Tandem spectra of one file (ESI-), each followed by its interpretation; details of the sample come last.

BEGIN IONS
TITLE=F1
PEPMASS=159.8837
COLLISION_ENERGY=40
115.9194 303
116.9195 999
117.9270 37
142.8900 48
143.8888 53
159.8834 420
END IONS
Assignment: Reads as inorganic or metal-containing ion. The spectrum may be mixed. It comes off at 10.3 min.

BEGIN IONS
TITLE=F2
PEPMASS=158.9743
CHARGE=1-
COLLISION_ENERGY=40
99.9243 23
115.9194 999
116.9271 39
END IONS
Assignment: Reads as inorganic or metal-containing ion. It comes off at 10.4 min.

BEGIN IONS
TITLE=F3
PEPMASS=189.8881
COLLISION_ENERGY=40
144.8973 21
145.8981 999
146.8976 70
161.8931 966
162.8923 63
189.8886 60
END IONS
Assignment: Reads as inorganic or metal-containing ion. It comes off at 10.2 min.

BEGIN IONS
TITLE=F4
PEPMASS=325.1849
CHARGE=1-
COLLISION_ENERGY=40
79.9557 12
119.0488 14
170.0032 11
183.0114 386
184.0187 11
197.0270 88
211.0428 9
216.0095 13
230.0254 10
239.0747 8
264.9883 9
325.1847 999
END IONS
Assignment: [M-H]- of C18H30O3S; a weak lead is 4-dodecan-6-ylbenzenesulfonic acid, CCCCCCC(CCCCC)c1ccc(S(=O)(=O)O)cc1 or something close to it. Likely class: Benzene and substituted derivatives. It comes off at 10.2 min.
Peak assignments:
- m/z 325.1847 C18H29O3S- (precursor)
- m/z 197.0270 C9H9O3S- (loss of C9H20)
- m/z 183.0114 C8H7O3S- (loss of C10H22)
Ranked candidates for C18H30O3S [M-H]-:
- 4-dodecan-3-ylbenzenesulfonic acid, CCCCCCCCCC(CC)c1ccc(S(=O)(=O)O)cc1 0.30
- 4-dodecan-2-ylbenzenesulfonic acid, CCCCCCCCCCC(C)c1ccc(S(=O)(=O)O)cc1 0.09
- 4-dodecan-6-ylbenzenesulfonic acid, CCCCCCC(CCCCC)c1ccc(S(=O)(=O)O)cc1 0.03
- 4-(4,6,8-trimethylnonan-3-yl)benzenesulfonic acid, CCC(c1ccc(S(=O)(=O)O)cc1)C(C)CC(C)CC(C)C 0.03
- not listed 0.55

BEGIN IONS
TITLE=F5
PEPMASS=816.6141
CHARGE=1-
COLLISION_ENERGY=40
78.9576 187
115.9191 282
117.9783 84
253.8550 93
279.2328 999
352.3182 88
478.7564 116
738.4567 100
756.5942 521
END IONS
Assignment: The ion is C45H87NO9P-. This scan alone may not settle the call. It comes off at 10.6 min.

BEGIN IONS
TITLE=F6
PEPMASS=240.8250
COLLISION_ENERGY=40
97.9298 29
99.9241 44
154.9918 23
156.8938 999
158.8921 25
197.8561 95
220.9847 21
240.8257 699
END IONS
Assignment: Reads as inorganic or metal-containing ion. It comes off at 10.1 min.

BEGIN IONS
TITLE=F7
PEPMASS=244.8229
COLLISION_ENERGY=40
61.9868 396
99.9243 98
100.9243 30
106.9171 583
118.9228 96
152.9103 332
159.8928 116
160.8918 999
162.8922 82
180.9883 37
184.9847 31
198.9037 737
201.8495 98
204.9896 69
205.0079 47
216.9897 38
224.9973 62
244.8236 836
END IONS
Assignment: Reads as inorganic or metal-containing ion. The spectrum may be mixed. It comes off at 10.6 min.

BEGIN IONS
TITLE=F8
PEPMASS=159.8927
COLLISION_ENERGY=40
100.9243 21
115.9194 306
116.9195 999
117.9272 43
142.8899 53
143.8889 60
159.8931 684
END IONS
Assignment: Reads as inorganic or metal-containing ion. It comes off at 10.3 min.

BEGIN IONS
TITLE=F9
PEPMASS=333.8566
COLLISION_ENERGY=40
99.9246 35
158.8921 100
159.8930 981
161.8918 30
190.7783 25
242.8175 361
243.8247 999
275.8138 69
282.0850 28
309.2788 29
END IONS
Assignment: Reads as inorganic or metal-containing ion. It comes off at 10.3 min.

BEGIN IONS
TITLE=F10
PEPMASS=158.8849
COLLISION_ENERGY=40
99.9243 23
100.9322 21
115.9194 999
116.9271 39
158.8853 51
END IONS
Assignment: Reads as inorganic or metal-containing ion. The spectrum may be mixed. It comes off at 10.4 min.

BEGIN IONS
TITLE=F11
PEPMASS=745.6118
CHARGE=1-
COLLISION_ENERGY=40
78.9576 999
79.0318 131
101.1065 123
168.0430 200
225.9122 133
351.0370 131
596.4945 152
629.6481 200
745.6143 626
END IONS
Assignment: Best ion formula, uncertain: C43H86O7P-. It comes off at 10.4 min.

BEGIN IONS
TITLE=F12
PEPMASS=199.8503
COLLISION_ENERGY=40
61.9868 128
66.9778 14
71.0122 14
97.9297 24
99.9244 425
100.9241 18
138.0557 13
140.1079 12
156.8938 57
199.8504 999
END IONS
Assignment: Reads as inorganic or metal-containing ion. It comes off at 10.6 min.

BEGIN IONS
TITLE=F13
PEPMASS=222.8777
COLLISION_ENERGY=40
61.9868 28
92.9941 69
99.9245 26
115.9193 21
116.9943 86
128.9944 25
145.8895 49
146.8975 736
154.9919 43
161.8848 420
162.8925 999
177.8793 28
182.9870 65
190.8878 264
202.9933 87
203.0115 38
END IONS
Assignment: Reads as inorganic or metal-containing ion. It comes off at 10.3 min.

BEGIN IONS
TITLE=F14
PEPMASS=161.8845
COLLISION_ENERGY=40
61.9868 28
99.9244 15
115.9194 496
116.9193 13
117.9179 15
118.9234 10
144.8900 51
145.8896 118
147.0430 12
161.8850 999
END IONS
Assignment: Reads as inorganic or metal-containing ion. The spectrum may be mixed. It comes off at 10.2 min.

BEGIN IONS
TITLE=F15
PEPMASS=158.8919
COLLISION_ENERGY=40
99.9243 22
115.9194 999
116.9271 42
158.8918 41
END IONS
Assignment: Reads as inorganic or metal-containing ion. The spectrum may be mixed. It comes off at 10.4 min.

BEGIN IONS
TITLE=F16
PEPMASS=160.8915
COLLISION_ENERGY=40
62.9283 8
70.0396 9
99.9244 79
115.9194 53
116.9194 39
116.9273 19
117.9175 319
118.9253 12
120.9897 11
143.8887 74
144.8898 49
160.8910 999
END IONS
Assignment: Reads as inorganic or metal-containing ion. It comes off at 10.1 min.

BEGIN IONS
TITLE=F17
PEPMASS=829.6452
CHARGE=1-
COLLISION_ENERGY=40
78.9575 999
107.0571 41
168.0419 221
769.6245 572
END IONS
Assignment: The ion is C46H90N2O8P-. Much of the strong signal is not assigned to this ion. It comes off at 10.4 min.

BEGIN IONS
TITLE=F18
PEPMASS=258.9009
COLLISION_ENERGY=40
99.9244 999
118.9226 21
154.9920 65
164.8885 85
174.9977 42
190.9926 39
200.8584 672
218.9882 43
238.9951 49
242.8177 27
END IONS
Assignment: Reads as inorganic or metal-containing ion. It comes off at 10.1 min.

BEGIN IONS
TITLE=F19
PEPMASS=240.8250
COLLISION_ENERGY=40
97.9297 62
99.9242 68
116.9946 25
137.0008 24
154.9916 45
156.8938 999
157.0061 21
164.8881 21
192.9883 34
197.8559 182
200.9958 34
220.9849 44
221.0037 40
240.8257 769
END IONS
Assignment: Reads as inorganic or metal-containing ion. It comes off at 10.6 min.

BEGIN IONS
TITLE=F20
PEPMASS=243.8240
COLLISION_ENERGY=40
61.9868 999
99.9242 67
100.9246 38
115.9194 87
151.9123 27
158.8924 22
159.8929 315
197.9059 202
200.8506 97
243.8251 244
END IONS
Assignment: Reads as inorganic or metal-containing ion. The spectrum may be mixed. It comes off at 10.6 min.

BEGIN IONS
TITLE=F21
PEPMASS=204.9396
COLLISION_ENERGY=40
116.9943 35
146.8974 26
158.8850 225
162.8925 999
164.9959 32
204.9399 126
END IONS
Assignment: Reads as inorganic or metal-containing ion. It comes off at 10.2 min.

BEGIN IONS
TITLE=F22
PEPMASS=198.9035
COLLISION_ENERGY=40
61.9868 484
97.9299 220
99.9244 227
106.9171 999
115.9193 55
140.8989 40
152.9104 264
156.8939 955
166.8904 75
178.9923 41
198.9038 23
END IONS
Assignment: Reads as inorganic or metal-containing ion. The spectrum may be mixed. It comes off at 10.1 min.

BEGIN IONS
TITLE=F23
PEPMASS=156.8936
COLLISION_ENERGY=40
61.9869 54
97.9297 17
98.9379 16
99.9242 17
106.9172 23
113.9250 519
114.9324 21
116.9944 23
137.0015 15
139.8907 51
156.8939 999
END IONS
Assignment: Reads as inorganic or metal-containing ion. It comes off at 10.6 min.

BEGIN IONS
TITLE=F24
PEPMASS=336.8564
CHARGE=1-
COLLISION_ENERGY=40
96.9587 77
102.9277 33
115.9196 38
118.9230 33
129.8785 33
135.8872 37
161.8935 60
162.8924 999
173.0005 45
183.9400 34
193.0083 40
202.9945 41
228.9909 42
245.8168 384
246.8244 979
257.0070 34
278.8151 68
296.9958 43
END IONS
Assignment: Reads as inorganic or metal-containing ion. It comes off at 10.6 min.

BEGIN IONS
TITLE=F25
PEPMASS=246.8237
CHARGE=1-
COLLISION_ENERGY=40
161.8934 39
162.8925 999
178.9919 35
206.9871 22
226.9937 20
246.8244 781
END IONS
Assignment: Reads as inorganic or metal-containing ion. It comes off at 10.1 min.

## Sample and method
Species: Mus musculus
MS platform: Thermo Q Exactive Plus Orbitrap
Treatment: transverse aortic constriction
Time: 8 weeks post-surgery
Genotype: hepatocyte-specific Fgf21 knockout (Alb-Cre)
Material: heart
Method: negative ion mode, reversed phase C18
Project: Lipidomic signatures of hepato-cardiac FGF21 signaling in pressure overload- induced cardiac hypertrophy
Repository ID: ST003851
